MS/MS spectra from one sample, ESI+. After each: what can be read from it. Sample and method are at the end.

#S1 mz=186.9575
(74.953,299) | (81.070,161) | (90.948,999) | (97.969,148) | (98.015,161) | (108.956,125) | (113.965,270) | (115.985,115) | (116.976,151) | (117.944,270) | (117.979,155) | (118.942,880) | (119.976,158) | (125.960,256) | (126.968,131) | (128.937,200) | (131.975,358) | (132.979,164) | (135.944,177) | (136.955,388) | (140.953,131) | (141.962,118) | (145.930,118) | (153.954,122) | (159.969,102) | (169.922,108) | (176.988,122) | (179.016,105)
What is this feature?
Likely inorganic or metal-containing ion. Observed at 9.6 min.

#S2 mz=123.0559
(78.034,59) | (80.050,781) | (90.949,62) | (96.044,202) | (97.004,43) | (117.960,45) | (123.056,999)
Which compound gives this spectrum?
[M+H]+ of C6H6N2O, probably Nicotinamide, NC(=O)c1cccnc1. Class: Pyridines and derivatives. This scan alone may not settle the call. Observed at 9.6 min.
Fragment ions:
  123.056 precursor
  96.044 C5H6NO+
  80.050 C5H6N+
  78.034 C5H4N+
Ranked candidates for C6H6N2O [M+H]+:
  Nicotinamide, NC(=O)c1cccnc1, p=0.85
  not listed, p=0.15

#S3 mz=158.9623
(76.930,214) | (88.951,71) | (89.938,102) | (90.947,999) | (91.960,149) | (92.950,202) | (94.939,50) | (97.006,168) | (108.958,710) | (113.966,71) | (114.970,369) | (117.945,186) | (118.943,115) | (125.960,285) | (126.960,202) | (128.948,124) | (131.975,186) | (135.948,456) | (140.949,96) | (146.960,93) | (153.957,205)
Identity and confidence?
Likely inorganic or metal-containing ion. Observed at 9.6 min.

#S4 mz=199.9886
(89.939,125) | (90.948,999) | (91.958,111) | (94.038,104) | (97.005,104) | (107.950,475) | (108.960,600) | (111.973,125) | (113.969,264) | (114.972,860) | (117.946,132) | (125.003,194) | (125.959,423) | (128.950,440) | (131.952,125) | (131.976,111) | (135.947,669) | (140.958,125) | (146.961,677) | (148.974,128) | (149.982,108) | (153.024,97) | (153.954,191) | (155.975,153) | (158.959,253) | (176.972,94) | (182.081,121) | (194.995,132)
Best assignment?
Likely inorganic or metal-containing ion. Observed at 9.6 min.

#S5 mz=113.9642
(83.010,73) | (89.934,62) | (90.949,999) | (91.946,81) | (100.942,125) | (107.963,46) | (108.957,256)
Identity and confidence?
Likely iron adduct ion: FeC2H4NO+. Observed at 9.6 min.

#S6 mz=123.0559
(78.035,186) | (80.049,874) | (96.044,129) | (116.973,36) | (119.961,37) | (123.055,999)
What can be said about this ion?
[M+H]+ of C6H6N2O, probably Nicotinamide, NC(=O)c1cccnc1. Class: Pyridines and derivatives. Observed at 9.7 min.
Fragment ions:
  123.055 precursor
  96.044 C5H6NO+
  80.049 C5H6N+
  78.035 C5H4N+
Ranked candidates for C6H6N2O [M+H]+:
  Nicotinamide, NC(=O)c1cccnc1, p=0.89
  not listed, p=0.11

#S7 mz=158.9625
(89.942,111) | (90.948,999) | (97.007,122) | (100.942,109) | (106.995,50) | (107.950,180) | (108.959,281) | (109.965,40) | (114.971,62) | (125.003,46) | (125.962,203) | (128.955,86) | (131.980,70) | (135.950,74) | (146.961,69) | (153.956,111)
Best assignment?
Likely inorganic or metal-containing ion. Observed at 9.7 min.

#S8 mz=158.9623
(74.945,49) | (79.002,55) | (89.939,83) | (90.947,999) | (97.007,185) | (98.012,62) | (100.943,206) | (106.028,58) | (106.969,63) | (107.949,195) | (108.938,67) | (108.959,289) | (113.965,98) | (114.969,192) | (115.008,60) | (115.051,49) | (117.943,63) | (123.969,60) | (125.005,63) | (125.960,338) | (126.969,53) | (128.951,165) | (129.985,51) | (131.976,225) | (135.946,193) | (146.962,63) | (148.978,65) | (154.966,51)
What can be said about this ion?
Likely inorganic or metal-containing ion. Observed at 9.7 min.

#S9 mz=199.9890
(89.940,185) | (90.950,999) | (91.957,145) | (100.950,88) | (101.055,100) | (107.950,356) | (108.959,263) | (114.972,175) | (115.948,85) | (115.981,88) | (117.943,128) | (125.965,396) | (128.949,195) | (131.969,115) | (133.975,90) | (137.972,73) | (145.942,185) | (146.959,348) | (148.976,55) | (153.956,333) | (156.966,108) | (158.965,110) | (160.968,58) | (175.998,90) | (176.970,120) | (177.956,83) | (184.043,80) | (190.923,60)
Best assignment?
Likely inorganic or metal-containing ion. This scan alone may not settle the call. Observed at 9.7 min.

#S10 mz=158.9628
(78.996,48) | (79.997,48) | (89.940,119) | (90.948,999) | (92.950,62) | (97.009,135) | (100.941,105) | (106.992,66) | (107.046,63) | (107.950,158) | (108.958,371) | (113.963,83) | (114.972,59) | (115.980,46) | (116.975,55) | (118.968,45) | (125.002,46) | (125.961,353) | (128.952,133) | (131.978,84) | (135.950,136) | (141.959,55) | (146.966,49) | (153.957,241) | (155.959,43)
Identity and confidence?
Likely inorganic or metal-containing ion. Observed at 9.7 min.

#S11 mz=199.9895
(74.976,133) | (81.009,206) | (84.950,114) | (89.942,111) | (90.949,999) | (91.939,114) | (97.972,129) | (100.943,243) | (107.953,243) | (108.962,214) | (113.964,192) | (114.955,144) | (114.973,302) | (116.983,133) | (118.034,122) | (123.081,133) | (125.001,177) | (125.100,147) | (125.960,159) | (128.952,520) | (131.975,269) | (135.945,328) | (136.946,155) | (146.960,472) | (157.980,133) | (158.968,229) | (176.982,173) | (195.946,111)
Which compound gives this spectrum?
Likely inorganic or metal-containing ion. This scan alone may not settle the call. Observed at 9.7 min.

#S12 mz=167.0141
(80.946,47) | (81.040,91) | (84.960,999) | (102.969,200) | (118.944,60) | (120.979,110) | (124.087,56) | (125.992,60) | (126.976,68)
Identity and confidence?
Likely calcium adduct ion: CaC5H7N2O2+. This scan alone may not settle the call. Observed at 9.7 min.

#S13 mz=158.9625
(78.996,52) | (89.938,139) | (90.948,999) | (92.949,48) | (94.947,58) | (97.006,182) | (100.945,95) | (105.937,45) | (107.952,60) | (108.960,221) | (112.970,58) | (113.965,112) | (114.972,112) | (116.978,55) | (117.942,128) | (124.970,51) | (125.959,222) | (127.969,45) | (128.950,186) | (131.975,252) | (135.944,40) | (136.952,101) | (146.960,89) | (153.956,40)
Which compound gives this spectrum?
Likely inorganic or metal-containing ion. Observed at 9.7 min.

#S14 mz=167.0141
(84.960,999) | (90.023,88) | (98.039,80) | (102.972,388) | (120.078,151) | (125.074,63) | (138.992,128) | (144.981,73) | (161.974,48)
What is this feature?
Likely inorganic or metal-containing ion. Observed at 9.7 min.

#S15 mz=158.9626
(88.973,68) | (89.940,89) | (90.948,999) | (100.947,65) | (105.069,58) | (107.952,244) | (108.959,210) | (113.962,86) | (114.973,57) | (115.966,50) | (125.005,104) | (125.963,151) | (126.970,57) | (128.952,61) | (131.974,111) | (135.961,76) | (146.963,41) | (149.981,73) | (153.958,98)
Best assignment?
Likely inorganic or metal-containing ion. Observed at 9.8 min.

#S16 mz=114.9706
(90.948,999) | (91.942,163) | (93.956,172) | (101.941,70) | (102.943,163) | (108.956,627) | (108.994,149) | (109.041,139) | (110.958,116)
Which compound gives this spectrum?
Likely inorganic or metal-containing ion. Observed at 9.8 min.

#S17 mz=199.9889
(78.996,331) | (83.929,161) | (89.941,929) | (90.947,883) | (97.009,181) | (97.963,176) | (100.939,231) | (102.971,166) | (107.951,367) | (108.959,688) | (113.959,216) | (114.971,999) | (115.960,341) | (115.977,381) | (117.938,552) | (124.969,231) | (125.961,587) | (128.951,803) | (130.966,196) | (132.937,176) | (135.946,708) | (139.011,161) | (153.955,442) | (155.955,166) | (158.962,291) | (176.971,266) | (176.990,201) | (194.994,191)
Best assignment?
Likely inorganic or metal-containing ion. Observed at 9.8 min.

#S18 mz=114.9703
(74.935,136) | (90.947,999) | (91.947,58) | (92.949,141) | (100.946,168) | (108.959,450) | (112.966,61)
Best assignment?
Likely inorganic or metal-containing ion. This scan alone may not settle the call. Observed at 9.8 min.

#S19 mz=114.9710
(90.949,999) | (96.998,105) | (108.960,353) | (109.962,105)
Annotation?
Likely inorganic or metal-containing ion. This scan alone may not settle the call. Observed at 9.8 min.

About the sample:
Organism: Mus musculus
MS platform: maXis
Sample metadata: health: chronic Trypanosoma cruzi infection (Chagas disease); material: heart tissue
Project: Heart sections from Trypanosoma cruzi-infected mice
